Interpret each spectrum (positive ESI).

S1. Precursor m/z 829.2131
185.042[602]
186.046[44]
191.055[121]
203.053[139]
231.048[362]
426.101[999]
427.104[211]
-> Ion formula probably C32H42N2NaO22+. Estimated probability 0.54. Observed at 122 s.
Annotated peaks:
231.048 = C7H12NaO7+
203.053 = C6H12NaO6+
191.055 = C7H11O6+
185.042 = C6H10NaO5+

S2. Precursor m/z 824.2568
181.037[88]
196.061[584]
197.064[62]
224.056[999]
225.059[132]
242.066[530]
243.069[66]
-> Ion formula probably C32H46N3O22+. This ion alone may not settle the call. Estimated probability 0.86. Observed at 122 s.
Annotated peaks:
242.066 = C10H12NO6+
224.056 = C10H10NO5+
196.061 = C9H10NO4+

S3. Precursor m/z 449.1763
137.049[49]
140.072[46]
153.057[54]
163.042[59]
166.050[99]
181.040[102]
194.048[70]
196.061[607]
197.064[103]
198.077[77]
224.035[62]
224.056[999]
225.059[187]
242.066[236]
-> Ion C18H29N2O11+, likely [M+NH4]+ of C18H25NO11; structure open. Estimated probability 0.73. Observed at 123 s.
Annotated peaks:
242.066 = C10H12NO6+
224.056 = C10H10NO5+
198.077 = C9H12NO4+
196.061 = C9H10NO4+
166.050 = C8H8NO3+

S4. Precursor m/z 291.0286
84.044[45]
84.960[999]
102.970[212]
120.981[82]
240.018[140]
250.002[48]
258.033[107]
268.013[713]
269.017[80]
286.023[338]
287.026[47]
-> Probably not a sample metabolite as such: calcium adduct ion, CaC11H11N2O5+. Estimated probability 0.65. Observed at 124 s.

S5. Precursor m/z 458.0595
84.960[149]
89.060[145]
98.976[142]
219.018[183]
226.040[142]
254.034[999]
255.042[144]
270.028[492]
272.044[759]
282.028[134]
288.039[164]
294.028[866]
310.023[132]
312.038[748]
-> Losses from the precursor: C6H8O6 to 282.028. By mass alone: 89.060 C4H9O2+. Observed at 125 s.

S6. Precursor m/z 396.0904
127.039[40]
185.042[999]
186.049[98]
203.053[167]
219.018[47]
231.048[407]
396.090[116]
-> [M+Na]+ of C15H19NO10; a weak lead is DIMBOA + O-Hex, COc1ccc2c(c1)OC(OC1OC(CO)C(O)C(O)C1O)C(=O)N2O or something close to it. A better scan would help confirm this. Estimated probability 0.60. Observed at 125 s.
Chance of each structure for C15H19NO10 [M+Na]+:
DIMBOA + O-Hex, COc1ccc2c(c1)OC(OC1OC(CO)C(O)C(O)C1O)C(=O)N2O, p=60%
O=C1C(OC2OC(CO)C(O)C(O)C2O)Oc2cc(CO)ccc2N1O, p=4%
COC(=O)CC(C=CC(=O)O)=C(C#N)OC1OC(CO)C(O)C(O)C1O, p=3%
not listed, p=33%
Annotated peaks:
396.090 = precursor
231.048 = C7H12NaO7+ loss of C8H7NO3
203.053 = C6H12NaO6+ loss of C9H7NO4
185.042 = C6H10NaO5+
127.039 = C6H7O3+

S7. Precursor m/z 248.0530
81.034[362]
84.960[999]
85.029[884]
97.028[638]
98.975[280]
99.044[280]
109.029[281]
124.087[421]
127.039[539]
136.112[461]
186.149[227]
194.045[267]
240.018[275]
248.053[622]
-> Ion formula probably C10H11NNaO5+. A better scan would help confirm this. Observed at 126 s.

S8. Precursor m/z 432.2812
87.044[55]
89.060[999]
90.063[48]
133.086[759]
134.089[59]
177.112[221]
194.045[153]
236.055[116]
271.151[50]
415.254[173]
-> [M+NH4]+ of C18H38O10, probably Nonaethylene glycol, OCCOCCOCCOCCOCCOCCOCCOCCOCCO. Estimated probability 0.86. Observed at 126 s.
Chance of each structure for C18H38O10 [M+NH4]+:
Nonaethylene glycol, OCCOCCOCCOCCOCCOCCOCCOCCOCCO, p=86%
not listed, p=14%
Annotated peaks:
415.254 = C18H39O10+ loss of NH3
177.112 = C8H17O4+
89.060 = C4H9O2+
87.044 = C4H7O2+

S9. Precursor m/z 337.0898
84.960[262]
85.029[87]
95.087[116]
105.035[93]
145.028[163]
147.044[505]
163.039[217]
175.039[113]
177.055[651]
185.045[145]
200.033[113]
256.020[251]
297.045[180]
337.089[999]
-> Ion C14H18NaO8+, likely [M+Na]+ of C14H18O8; structure open. Estimated probability 0.78. Observed at 127 s.
Annotated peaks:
337.089 = precursor
256.020 = C8H9NaO8+•
200.033 = C8H8O6+•
185.045 = C8H9O5+ loss of C6H9NaO3
177.055 = C10H9O3+ loss of C4H9NaO5
175.039 = C10H7O3+ loss of C4H11NaO5
163.039 = C9H7O3+ loss of C5H11NaO5
147.044 = C9H7O2+ loss of C5H11NaO6
145.028 = C9H5O2+ loss of C5H13NaO6
85.029 = C4H5O2+

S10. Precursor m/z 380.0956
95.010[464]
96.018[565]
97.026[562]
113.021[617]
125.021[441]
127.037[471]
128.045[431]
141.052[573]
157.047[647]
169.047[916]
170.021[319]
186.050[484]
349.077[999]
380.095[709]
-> Ion C15H19NNaO9+, likely [M+Na]+ of C15H19NO9; structure open. Estimated probability 0.81. Observed at 127 s.
Chance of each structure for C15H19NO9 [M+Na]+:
CON1C(=O)C(OC2OC(CO)C(O)C(O)C2O)Oc2ccccc21, p=45%
not listed, p=55%
Annotated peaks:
380.095 = precursor
349.077 = C14H16NNaO8+•
170.021 = C8H5NNaO2+
169.047 = C6H10NaO4+
157.047 = C5H10NaO4+
141.052 = C5H10NaO3+
127.037 = C4H8NaO3+
125.021 = C4H6NaO3+
113.021 = C3H6NaO3+
97.026 = C3H6NaO2+
95.010 = C3H4NaO2+

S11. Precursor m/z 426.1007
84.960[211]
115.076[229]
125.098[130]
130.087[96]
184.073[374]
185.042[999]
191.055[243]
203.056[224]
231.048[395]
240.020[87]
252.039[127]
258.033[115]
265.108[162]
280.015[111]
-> By mass alone: 115.076 C6H11O2+. Observed at 127 s.

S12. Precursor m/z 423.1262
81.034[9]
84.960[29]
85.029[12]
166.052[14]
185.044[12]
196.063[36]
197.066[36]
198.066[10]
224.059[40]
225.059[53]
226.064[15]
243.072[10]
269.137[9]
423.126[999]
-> By mass alone: 85.029 C4H5O2+, 81.034 C5H5O+. Observed at 128 s.

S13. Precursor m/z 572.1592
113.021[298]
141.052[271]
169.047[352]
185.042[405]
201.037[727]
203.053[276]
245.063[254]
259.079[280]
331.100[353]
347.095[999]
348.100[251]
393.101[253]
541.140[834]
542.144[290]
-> Ion formula probably C22H31NNaO15+. Estimated probability 0.64. Observed at 128 s.
Annotated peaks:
541.140 = C21H28NNaO14+•
347.095 = C12H20NaO10+
331.100 = C12H20NaO9+
259.079 = C9H16NaO7+
245.063 = C8H14NaO7+
203.053 = C6H12NaO6+
201.037 = C6H10NaO6+
185.042 = C6H10NaO5+
169.047 = C6H10NaO4+
141.052 = C5H10NaO3+
113.021 = C3H6NaO3+

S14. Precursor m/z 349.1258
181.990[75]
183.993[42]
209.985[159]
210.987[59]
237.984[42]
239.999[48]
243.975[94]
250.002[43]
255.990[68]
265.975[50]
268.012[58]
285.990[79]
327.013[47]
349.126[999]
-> Unassigned. Observed at 128 s.

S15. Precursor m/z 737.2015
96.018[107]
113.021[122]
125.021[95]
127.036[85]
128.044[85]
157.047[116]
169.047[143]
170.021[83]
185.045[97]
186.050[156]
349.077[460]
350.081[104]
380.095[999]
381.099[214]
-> Ion formula probably C30H38N2NaO18+. This ion alone may not settle the call. Estimated probability 0.66. Observed at 129 s.
Annotated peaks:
185.045 = C8H9O5+
170.021 = C8H5NNaO2+
169.047 = C6H10NaO4+
157.047 = C5H10NaO4+
127.036 = C4H8NaO3+
125.021 = C4H6NaO3+
113.021 = C3H6NaO3+

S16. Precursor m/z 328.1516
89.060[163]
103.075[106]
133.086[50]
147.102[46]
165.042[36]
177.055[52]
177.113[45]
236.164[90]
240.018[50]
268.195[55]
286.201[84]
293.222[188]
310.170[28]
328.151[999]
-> By mass alone: 147.102 C7H15O3+, 89.060 C4H9O2+. Often a marker: 89.060 (polyethylene glycol unit); isomers are possible. Observed at 129 s.

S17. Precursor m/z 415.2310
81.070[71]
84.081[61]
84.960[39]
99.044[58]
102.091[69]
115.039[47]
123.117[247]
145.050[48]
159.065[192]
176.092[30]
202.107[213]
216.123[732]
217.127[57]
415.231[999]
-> By mass alone: 123.117 C9H15+, 115.039 C5H7O3+, 84.081 C5H10N+, 81.070 C6H9+. Observed at 130 s.

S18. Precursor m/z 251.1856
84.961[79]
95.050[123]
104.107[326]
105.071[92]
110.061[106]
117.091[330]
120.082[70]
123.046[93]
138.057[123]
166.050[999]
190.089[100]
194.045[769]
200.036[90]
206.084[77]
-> Ion formula probably C11H24N4NaO+. This ion alone may not settle the call. Much of the strong signal is not assigned to this ion. Observed at 131 s.

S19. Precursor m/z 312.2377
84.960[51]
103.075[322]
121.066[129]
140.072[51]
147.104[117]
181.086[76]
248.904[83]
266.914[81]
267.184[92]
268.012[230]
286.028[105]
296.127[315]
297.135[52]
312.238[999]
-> Ion formula probably C14H34NO6+. This spectrum alone may not be enough to confirm it. Observed at 131 s.

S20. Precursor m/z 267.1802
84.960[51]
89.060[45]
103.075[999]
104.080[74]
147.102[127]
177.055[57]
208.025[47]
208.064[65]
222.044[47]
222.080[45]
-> Tentatively 2,5,8,11,14,17-Hexaoxaoctadecane, COCCOCCOCCOCCOCCOC (C12H26O6, [M+H]+). Class: Organooxygen compounds. Estimated probability 0.60. Observed at 132 s.
Chance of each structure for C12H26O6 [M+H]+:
2,5,8,11,14,17-Hexaoxaoctadecane, COCCOCCOCCOCCOCCOC, p=60%
not listed, p=40%
Annotated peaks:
147.102 = C7H15O3+ loss of C5H12O3
103.075 = C5H11O2+ loss of C7H16O4
89.060 = C4H9O2+ loss of C8H18O4

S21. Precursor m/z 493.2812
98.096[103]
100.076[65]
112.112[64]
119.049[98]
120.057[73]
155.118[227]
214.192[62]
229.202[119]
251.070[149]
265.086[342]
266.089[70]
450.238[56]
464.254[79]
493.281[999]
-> [M+H]+ of C28H36N4O4; a weak lead is O=C1C2c3cc(ccc3OC2c2ccc(O)cc2)C2CC(O)=NCCCN1CCCCNCCCN2 or something close to it. Estimated probability 0.52. Observed at 132 s.
Chance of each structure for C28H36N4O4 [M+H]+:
O=C1C2c3cc(ccc3OC2c2ccc(O)cc2)C2CC(O)=NCCCN1CCCCNCCCN2, p=35%
O=C1CC2NCCCNCCCCN(CCCN1)C(=O)C=Cc1ccc(O)c(c1)Oc1ccc2cc1, p=12%
O=C1CC2NCCCNCCCCN(CCCN1)C(=O)C1c3c(cccc32)OC1c1ccc(O)cc1, p=11%
O=C1CC2NCCCCNCCCN(CCCN1)C(=O)C1c3cc2ccc3OC1c1ccc(O)cc1, p=6%
not listed, p=36%
Annotated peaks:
493.281 = precursor
464.254 = C27H34N3O4+ loss of CH3N
450.238 = C26H32N3O4+ loss of C2H5N
265.086 = C17H13O3+
251.070 = C16H11O3+
229.202 = C11H25N4O+
214.192 = C11H24N3O+
155.118 = C8H15N2O+
120.057 = C8H8O+•
119.049 = C8H7O+
112.112 = C7H14N+
100.076 = C5H10NO+
98.096 = C6H12N+

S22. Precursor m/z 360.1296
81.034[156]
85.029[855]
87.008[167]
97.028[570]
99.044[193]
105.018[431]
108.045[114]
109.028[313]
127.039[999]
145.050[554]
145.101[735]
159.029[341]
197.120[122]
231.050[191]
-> [M+NH4]+ of C15H18O9; probably O=C(O)CC(=O)OCC1OC(Oc2ccccc2)C(O)C(O)C1O or a near isomer. Estimated probability 0.71. Observed at 132 s.
Chance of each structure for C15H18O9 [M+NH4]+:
O=C(O)CC(=O)OCC1OC(Oc2ccccc2)C(O)C(O)C1O, p=71%
not listed, p=29%
Annotated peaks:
231.050 = C9H11O7+ loss of C6H11NO2
197.120 = C14H15N+•
159.029 = C6H7O5+
145.101 = C11H13+
145.050 = C6H9O4+
127.039 = C6H7O3+
109.028 = C6H5O2+
105.018 = C3H5O4+
99.044 = C5H7O2+
97.028 = C5H5O2+
87.008 = C3H3O3+
85.029 = C4H5O2+
81.034 = C5H5O+

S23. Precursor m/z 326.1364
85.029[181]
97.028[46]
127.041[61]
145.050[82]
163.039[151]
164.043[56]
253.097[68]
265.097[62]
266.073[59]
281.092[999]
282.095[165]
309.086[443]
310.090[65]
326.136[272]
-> The ion is C17H21NNaO4+. This ion alone may not settle the call. Much of the strong signal is not assigned to this ion. Observed at 134 s.

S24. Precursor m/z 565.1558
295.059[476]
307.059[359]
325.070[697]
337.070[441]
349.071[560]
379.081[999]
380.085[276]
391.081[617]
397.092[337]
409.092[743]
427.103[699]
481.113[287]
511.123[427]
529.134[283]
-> The ion is C26H29O14+. Estimated probability 1.00. Observed at 135 s.
Annotated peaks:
529.134 = C26H25O12+ loss of 2 H2O
511.123 = C26H23O11+ loss of 3 H2O
481.113 = C25H21O10+ loss of CH8O4
427.103 = C22H19O9+ loss of C4H10O5
397.092 = C21H17O8+ loss of C5H12O6
337.070 = C19H13O6+
325.070 = C18H13O6+
307.059 = C18H11O5+
295.059 = C17H11O5+

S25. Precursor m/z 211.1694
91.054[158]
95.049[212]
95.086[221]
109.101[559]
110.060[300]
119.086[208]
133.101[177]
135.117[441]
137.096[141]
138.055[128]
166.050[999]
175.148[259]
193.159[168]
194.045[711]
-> Ion C13H23O2+, likely [M+H]+ of C13H22O2; structure open. Estimated probability 0.96. Observed at 135 s.
Annotated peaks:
193.159 = C13H21O+ loss of H2O
175.148 = C13H19+ loss of 2 H2O
137.096 = C9H13O+ loss of C4H10O
135.117 = C10H15+ loss of C3H8O2
109.101 = C8H13+ loss of C5H10O2
95.086 = C7H11+ loss of C6H12O2
95.049 = C6H7O+ loss of C7H16O
91.054 = C7H7+ loss of C6H16O2

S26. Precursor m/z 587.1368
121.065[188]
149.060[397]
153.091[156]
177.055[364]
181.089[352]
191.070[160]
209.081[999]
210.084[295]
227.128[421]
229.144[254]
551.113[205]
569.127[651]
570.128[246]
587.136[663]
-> Ion C26H28NaO14+, likely [M+Na]+ of C26H28O14; structure open. Estimated probability 0.75. Observed at 135 s.
Annotated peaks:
587.136 = precursor
569.127 = C26H26NaO13+ loss of H2O
229.144 = C12H21O4+
227.128 = C12H19O4+
209.081 = C11H13O4+
191.070 = C11H11O3+
177.055 = C10H9O3+
153.091 = C9H13O2+
149.060 = C9H9O2+
121.065 = C8H9O+

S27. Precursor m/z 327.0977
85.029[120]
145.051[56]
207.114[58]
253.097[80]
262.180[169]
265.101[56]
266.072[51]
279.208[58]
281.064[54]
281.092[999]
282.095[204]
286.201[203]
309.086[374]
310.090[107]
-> Ion formula probably C17H15N2O5+. Estimated probability 0.51. Observed at 136 s.
Chance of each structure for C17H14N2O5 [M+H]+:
O=C(O)C(Cc1ccc(O)cc1)n1c(=O)[nH]c2ccccc2c1=O, p=14%
not listed, p=86%
Annotated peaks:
309.086 = C17H13N2O4+ loss of H2O
281.092 = C16H13N2O3+ loss of CH2O2
253.097 = C15H13N2O2+ loss of C2H2O3
85.029 = C4H5O2+

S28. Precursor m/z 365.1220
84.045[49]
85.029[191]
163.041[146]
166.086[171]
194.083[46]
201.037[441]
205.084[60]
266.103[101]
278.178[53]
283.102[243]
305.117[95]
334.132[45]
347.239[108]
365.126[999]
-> Ion formula probably C16H22NaO8+. Observed at 136 s.

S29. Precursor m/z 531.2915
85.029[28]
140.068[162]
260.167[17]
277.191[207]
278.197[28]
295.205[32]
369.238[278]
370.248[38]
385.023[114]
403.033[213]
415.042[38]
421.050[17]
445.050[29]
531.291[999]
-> Losses from the precursor: C6H10O5 to 369.238. By mass alone: 85.029 C4H5O2+. Observed at 136 s.

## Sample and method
Organism or sample type: Zea mays with Bacillus subtilis
Acquired on: Q-Exactive
Preparation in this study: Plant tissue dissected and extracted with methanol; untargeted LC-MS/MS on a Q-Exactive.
Treatment: Bacillus subtilis inoculation
Extract: methanol
Material: corn plant tissue
Study: Corn-Bacillus Interaction V
Repository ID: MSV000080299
